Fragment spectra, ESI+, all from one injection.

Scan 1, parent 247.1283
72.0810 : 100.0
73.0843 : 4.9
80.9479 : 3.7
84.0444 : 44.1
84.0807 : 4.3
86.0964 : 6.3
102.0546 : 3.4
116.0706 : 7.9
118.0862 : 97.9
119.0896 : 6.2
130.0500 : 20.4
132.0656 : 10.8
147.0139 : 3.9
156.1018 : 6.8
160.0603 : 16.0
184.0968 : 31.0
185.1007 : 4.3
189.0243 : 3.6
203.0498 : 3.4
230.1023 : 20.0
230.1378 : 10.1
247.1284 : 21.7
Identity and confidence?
Tentatively gamma-glutamylvaline, CC(C)C(NC(=O)CCC(N)C(=O)O)C(=O)O (C10H18N2O5, [M+H]+). Likely class: Carboxylic acids and derivatives. RT 25 s.
Peaks:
72.0810 C4H10N+
84.0444 C4H6NO+
84.0807 C5H10N+
86.0964 C5H12N+
116.0706 C5H10NO2+
118.0862 C5H12NO2+
130.0500 C5H8NO3+
132.0656 C5H10NO3+
156.1018 C8H14NO2+ (loss of C2H5NO3)
160.0603 C6H10NO4+ (loss of C4H9NO)
184.0968 C9H14NO3+ (loss of CH5NO2)
230.1023 C10H16NO5+ (loss of NH3)
247.1284 C10H19N2O5+ precursor
Chance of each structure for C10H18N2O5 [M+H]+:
gamma-glutamylvaline, CC(C)C(NC(=O)CCC(N)C(=O)O)C(=O)O 0.69
2-amino-5-[[(1S)-1-carboxybutyl]amino]-5-oxopentanoic acid, CCCC(NC(=O)CCC(N)C(=O)O)C(=O)O 0.04
other 0.27

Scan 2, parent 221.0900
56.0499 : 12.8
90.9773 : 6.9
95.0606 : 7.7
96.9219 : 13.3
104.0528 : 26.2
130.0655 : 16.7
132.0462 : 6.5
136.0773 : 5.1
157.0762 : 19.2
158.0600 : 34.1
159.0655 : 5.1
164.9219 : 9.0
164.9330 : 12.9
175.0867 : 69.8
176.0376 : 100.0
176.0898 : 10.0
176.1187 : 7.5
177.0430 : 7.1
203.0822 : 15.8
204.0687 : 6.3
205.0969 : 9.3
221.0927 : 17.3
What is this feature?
Likely formula C11H12N2O3 ([M+H]+, ion C11H13N2O3+). This scan alone may not settle the call. RT 25 s.
Peaks:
56.0499 C3H6N+
95.0606 C5H7N2+
130.0655 C9H8N+ (loss of C2H5NO3)
157.0762 C10H9N2+ (loss of CH2O2 + H2O)
158.0600 C10H8NO+ (loss of CH5NO2)
175.0867 C10H11N2O+ (loss of CH2O2)
203.0822 C11H11N2O2+ (loss of H2O)
221.0927 C11H13N2O3+ precursor
Chance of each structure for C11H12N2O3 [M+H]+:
Oxindolylalanine, NC(CC1C(=O)Nc2ccccc21)C(=O)O 0.31
O=CC1CC2(O)c3ccccc3NC2(O)N1 0.05
other 0.64

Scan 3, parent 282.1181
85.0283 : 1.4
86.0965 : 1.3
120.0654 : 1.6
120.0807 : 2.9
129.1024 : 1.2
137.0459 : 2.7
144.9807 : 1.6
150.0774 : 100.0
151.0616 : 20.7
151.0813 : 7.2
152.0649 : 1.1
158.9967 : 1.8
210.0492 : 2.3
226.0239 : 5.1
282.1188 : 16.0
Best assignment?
Best ion formula, uncertain: C11H16N5O4+. Likely class: Purine nucleosides. RT 26 s.
Peaks:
150.0774 C6H8N5+
151.0616 C6H7N4O+
282.1188 C11H16N5O4+ precursor

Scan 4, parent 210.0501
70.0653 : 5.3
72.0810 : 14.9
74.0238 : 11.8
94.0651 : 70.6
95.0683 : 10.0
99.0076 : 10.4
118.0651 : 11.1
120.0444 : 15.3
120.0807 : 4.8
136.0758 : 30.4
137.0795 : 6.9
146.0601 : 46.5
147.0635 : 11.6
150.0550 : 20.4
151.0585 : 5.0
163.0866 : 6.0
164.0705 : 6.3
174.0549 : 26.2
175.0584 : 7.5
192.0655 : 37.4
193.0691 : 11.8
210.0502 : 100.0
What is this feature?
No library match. Formula: undetermined. Fragments with one fitting formula: 99.0076 C4H3O3+, 74.0238 C2H4NO2+. RT 27 s.

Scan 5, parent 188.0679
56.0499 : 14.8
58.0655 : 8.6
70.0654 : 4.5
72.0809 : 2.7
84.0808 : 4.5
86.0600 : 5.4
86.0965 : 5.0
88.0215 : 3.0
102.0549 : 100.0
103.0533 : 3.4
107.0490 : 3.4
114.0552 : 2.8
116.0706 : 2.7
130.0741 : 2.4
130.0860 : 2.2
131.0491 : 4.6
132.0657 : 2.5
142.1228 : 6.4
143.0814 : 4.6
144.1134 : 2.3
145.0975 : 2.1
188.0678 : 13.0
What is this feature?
Best ion formula, uncertain: C9H11NNaO2+. The call may need more than this one scan. RT 27 s.
Peaks:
56.0499 C3H6N+
58.0655 C3H8N+
70.0654 C4H8N+
84.0808 C5H10N+
86.0600 C4H8NO+
102.0549 C4H8NO2+ (loss of C5H3Na)
131.0491 C9H7O+ (loss of H4NNaO)
188.0678 C9H11NNaO2+ precursor
Chance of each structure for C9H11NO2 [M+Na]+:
Phenylalanine, NC(Cc1ccccc1)C(=O)O 0.29
3-amino-3-phenylpropionic acid, NC(CC(=O)O)c1ccccc1 0.10
other 0.61

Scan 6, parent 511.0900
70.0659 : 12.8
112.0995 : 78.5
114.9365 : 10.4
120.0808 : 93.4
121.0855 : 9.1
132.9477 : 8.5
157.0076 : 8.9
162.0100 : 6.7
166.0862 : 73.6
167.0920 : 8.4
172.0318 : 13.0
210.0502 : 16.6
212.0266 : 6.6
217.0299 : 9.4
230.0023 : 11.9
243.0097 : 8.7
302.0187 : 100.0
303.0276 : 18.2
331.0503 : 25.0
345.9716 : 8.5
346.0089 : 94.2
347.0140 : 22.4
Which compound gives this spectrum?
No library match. Formula: undetermined. Fragments with one fitting formula: 120.0808 C8H10N+, 70.0659 C4H8N+. Often a marker: 120.0808 (phenylalanine immonium); isomers are possible. RT 28 s.

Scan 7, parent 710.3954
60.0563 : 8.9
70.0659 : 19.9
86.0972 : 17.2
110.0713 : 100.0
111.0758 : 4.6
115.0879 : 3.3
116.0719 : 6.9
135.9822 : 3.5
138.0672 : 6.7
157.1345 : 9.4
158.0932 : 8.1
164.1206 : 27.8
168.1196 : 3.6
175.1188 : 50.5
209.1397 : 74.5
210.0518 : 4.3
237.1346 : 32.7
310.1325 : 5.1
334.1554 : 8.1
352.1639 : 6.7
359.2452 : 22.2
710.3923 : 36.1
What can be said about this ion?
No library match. Formula: undetermined. Fragments with one fitting formula: 157.1345 C8H17N2O+, 116.0719 C5H10NO2+, 86.0972 C5H12N+, 70.0659 C4H8N+. Often a marker: 86.0972 (leucine or isoleucine immonium), 70.0659 (proline immonium); isomers are possible. RT 28 s.

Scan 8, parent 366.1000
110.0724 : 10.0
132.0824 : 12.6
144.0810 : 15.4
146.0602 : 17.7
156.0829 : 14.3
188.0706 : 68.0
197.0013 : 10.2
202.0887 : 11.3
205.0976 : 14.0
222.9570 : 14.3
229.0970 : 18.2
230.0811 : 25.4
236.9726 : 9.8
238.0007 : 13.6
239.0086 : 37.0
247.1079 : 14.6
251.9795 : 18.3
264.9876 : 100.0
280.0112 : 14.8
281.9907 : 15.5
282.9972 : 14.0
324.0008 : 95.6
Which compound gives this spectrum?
Reads as metal adduct ion. RT 29 s.

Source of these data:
Species: Homo sapiens
Instrument: Q Exactive
Preparation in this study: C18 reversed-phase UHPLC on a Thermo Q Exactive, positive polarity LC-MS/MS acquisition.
Method: C18 RP-UHPLC, positive mode, Q Exactive
Material: blood plasma
Data set: ONR HumanStudy
Repository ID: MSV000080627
